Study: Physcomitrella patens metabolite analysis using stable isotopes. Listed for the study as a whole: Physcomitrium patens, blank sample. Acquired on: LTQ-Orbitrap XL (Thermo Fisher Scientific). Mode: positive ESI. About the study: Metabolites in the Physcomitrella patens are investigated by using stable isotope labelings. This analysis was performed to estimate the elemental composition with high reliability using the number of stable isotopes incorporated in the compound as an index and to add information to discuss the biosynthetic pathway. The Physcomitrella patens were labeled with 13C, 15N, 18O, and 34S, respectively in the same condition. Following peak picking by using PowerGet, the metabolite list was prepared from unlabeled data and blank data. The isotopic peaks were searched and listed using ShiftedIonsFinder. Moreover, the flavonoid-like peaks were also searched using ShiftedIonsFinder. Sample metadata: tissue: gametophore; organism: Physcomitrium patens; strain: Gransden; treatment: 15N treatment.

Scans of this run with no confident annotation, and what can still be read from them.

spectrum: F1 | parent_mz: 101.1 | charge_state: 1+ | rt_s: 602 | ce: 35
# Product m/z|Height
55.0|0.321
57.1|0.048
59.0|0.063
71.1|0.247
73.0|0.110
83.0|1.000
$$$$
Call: Best ion formula, uncertain: C5H9O2+. This ion alone may not settle the call.

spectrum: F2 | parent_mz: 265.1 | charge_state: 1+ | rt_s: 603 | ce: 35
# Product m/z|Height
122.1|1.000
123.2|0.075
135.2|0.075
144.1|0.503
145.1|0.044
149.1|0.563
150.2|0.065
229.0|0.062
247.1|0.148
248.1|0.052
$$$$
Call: Best ion formula, uncertain: C12H17N4OS+. The call may need more than this one scan.

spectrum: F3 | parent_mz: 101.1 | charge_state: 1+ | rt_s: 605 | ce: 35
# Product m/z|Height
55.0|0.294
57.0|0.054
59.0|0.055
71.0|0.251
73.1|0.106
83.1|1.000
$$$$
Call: Best ion formula, uncertain: C5H9O2+. This ion alone may not settle the call.

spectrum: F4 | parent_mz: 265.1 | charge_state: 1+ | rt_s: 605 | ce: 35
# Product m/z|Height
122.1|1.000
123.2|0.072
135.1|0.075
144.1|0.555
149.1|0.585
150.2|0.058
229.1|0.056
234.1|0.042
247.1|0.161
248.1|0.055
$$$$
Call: Tentatively Thiamine, Cc1ncc(C[n+]2csc(CCO)c2C)c(N)n1 (C12H17N4OS, [M]+). The call may need more than this one scan.
Candidates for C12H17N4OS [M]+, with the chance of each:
Thiamine, Cc1ncc(C[n+]2csc(CCO)c2C)c(N)n1 0.55
other 0.45

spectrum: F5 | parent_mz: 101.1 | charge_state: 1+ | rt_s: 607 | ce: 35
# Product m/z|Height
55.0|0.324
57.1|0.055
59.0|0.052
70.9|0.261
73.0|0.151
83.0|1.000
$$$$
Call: Best ion formula, uncertain: C5H9O2+. This ion alone may not settle the call.

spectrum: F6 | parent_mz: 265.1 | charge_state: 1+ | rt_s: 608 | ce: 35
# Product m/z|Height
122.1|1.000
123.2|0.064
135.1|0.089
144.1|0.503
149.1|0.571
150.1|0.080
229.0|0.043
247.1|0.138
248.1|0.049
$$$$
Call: Best ion formula, uncertain: C12H17N4OS+. The call may need more than this one scan.

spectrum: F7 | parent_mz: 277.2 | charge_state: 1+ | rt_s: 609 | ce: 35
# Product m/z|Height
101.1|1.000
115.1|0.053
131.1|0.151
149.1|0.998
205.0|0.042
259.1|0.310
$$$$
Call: Best ion formula, uncertain: C13H25O6+. The call may need more than this one scan.

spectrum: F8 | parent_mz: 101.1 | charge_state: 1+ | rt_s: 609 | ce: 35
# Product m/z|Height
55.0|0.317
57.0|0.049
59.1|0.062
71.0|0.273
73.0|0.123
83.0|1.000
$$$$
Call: Best ion formula, uncertain: C5H9O2+. This ion alone may not settle the call.

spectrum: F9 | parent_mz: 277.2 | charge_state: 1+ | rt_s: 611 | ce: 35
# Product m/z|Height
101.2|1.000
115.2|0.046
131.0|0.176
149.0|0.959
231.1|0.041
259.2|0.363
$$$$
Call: Best ion formula, uncertain: C13H25O6+. The call may need more than this one scan.

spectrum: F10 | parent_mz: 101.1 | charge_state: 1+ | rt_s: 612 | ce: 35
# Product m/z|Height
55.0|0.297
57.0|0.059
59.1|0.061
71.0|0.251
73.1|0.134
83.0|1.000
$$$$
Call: Best ion formula, uncertain: C5H9O2+. The call may need more than this one scan.

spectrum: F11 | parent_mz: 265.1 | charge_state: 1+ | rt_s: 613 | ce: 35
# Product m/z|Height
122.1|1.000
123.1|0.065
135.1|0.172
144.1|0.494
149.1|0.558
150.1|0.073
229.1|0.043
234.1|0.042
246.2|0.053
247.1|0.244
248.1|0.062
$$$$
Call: Best ion formula, uncertain: C12H17N4OS+. The call may need more than this one scan.

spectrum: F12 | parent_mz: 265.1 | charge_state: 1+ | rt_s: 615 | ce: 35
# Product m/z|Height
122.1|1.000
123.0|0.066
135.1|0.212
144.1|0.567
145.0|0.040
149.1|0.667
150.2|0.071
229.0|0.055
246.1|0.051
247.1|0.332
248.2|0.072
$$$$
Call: Best ion formula, uncertain: C12H17N4OS+. The call may need more than this one scan.

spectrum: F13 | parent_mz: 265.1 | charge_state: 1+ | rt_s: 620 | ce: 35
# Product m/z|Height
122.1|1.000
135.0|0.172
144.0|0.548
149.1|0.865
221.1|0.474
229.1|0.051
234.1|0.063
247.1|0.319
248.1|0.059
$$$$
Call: Best ion formula, uncertain: C12H17N4OS+. The call may need more than this one scan.

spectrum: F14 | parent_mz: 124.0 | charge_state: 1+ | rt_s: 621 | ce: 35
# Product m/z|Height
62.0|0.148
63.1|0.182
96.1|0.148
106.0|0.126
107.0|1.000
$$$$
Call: Composition C6H6NO2+; not identified further. This scan alone may not settle the call.

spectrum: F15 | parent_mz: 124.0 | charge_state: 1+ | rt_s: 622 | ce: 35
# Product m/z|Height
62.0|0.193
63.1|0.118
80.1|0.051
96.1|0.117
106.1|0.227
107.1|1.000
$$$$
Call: Composition C6H6NO2+; not identified further. This scan alone may not settle the call.
